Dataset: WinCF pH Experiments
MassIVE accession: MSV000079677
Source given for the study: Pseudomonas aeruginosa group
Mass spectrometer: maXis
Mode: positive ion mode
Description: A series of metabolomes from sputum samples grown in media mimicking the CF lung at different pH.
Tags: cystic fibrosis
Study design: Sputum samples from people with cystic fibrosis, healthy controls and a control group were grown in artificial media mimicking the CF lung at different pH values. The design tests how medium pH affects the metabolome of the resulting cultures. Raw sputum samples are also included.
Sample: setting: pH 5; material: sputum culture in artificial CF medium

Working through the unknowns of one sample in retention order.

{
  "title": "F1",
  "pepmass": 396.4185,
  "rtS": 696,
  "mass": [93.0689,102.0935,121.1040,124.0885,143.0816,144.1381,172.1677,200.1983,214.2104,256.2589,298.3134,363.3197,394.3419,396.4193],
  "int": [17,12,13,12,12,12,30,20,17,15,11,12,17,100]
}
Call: Best ion formula, uncertain: C26H54NO+. This scan alone may not settle the call. Some main peaks are unassigned, so the spectrum may be mixed.

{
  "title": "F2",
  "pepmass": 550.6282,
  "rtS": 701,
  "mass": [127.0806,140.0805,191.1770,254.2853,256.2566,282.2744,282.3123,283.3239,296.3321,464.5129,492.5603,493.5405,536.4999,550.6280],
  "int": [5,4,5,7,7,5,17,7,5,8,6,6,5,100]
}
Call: Best ion formula, uncertain: C38H80N+.

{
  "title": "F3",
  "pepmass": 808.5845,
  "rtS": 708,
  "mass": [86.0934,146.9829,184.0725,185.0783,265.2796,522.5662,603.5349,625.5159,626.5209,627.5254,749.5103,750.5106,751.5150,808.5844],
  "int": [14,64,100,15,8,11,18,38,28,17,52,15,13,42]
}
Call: Probably PC 38:5, C46H82NO8P, as [M+H]+. (p = 0.87).
Annotated peaks: 603.5349 C39H71O4+; 749.5103 C43H74O8P+ (loss of C3H9N); 750.5106 C42H73NO8P+ (loss of C4H10); 808.5844 precursor

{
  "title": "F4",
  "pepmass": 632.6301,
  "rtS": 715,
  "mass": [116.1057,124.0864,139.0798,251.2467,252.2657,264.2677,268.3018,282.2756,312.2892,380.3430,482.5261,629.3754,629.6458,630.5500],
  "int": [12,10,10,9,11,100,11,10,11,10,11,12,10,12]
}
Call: Tentatively the lipid Cer 42:1;O2 (C42H83NO3, [M+H-H2O]+). (p = 0.53).
Annotated peaks: 264.2677 C18H34N+; 312.2892 C19H38NO2+; 482.5261 C32H68NO+

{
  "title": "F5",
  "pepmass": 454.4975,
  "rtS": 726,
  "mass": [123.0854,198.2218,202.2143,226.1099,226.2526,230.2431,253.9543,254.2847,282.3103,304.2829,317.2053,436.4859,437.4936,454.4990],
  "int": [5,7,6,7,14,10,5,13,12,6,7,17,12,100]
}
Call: Best ion formula, uncertain: C30H64NO+.

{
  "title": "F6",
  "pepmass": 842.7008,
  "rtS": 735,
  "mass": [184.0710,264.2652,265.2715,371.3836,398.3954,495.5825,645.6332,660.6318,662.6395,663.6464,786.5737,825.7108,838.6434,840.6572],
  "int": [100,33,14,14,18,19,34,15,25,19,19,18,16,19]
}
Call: Mass differences fit C6H12O6 to 662.6395. Formula: undetermined. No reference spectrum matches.

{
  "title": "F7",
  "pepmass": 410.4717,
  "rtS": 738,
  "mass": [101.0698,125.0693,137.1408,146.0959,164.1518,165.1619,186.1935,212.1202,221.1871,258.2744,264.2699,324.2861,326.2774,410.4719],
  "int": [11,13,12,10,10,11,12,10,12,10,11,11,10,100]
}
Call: Best ion formula, uncertain: C28H60N+.

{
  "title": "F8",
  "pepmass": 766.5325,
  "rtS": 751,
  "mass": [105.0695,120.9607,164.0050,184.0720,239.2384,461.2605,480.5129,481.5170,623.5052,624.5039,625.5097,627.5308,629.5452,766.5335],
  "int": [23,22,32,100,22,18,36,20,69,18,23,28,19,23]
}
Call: Mass differences fit C2H8NO4P to 625.5097. By mass alone: 105.0695 C8H9+. Formula: undetermined. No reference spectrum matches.

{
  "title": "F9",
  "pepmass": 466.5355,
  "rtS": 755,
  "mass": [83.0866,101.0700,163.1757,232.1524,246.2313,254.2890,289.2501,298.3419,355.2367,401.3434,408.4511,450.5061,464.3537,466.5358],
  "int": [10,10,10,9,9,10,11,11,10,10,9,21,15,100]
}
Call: Best ion formula, uncertain: C32H68N+.

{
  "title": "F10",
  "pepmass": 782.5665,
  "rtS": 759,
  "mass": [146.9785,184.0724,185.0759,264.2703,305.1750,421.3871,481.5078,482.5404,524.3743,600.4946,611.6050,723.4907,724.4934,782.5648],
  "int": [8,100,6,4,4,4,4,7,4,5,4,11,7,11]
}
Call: Likely formula C44H80NO8P ([M+H]+, ion C44H81NO8P+). Class: Glycerophospholipids. This scan alone may not settle the call. (p = 0.83).
Annotated peaks: 305.1750 C18H25O4+; 723.4907 C41H72O8P+ (loss of C3H9N); 724.4934 C40H71NO8P+ (loss of C4H10); 782.5648 precursor

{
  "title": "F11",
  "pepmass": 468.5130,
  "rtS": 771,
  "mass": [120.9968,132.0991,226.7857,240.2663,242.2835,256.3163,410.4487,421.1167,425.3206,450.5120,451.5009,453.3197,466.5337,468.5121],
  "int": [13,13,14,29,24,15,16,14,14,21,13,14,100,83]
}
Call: Best ion formula, uncertain: C31H66NO+. This scan alone may not settle the call. Some main peaks are unassigned, so the spectrum may be mixed.

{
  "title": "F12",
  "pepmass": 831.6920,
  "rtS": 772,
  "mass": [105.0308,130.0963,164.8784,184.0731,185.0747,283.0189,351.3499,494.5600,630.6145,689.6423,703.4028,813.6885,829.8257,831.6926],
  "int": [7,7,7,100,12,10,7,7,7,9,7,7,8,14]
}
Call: Tentatively the lipid SM 42:1;O3 (C47H95N2O7P, [M+H]+). (p = 0.57).
Annotated peaks: 630.6145 C42H80NO2+; 813.6885 C47H94N2O6P+ (loss of H2O); 831.6926 precursor

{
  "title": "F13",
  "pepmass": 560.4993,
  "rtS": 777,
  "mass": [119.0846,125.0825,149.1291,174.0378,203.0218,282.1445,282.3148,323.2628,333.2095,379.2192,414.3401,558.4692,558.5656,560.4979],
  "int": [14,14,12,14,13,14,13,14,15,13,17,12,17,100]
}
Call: Best ion formula, uncertain: C34H67NNaO3+. Another ion of the same compound would help confirm this.

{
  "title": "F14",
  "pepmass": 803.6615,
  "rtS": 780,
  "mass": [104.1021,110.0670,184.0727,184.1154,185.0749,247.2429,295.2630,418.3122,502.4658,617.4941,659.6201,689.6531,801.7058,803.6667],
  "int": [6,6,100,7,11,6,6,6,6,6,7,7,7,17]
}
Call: Best ion formula, uncertain: C45H92N2O7P+.
Annotated peaks: 247.2429 C18H31+; 295.2630 C19H35O2+; 418.3122 C29H40NO+; 803.6667 precursor

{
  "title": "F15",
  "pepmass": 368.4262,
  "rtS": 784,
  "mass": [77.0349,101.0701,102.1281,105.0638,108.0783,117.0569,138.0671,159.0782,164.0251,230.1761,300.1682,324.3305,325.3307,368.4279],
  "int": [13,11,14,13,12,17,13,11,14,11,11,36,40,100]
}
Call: By mass alone: 102.1281 C6H16N+, 101.0701 C4H9N2O+. Formula: undetermined. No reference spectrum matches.

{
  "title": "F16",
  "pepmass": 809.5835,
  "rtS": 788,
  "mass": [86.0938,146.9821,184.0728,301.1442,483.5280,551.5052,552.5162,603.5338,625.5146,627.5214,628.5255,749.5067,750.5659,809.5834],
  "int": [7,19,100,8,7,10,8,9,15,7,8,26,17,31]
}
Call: Best ion formula, uncertain: C45H82N2O8P+. (p = 0.64).
Annotated peaks: 552.5162 C38H66NO+; 749.5067 C43H74O8P+ (loss of C2H8N2); 750.5659 C43H79N2O6P+•; 809.5834 precursor

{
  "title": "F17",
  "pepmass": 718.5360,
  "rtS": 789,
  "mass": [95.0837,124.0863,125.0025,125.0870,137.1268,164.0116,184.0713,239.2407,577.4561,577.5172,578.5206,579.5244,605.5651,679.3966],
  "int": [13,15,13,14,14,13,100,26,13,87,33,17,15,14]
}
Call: Composition C39H77NO8P+; not identified further.

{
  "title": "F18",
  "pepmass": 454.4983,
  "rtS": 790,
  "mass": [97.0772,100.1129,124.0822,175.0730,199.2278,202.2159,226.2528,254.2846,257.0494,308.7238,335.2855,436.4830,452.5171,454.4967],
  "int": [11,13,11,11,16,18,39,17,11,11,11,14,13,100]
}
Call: Best ion formula, uncertain: C30H64NO+.

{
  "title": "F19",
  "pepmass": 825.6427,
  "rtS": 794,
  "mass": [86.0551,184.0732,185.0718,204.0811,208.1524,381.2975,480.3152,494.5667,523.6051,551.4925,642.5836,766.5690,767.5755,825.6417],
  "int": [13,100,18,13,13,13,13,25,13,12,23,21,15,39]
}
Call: Best ion formula, uncertain: C47H90N2O7P+.
Annotated peaks: 204.0811 C15H10N+; 494.5667 C34H72N+; 642.5836 C42H76NO3+; 766.5690 C44H81NO7P+ (loss of C3H9N); 825.6417 precursor

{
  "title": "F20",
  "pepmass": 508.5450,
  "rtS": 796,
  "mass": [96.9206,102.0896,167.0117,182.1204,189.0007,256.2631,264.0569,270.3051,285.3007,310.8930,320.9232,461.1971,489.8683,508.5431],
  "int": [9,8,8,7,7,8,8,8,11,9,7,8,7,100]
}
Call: Best ion formula, uncertain: C34H70NO+.

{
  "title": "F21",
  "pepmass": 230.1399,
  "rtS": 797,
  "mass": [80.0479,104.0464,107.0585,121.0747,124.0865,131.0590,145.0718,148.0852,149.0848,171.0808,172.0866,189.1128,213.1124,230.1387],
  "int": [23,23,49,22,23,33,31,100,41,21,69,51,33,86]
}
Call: Best ion formula, uncertain: C12H16N5+. This spectrum alone may not be enough to confirm it. Some main peaks are unassigned, so the spectrum may be mixed.
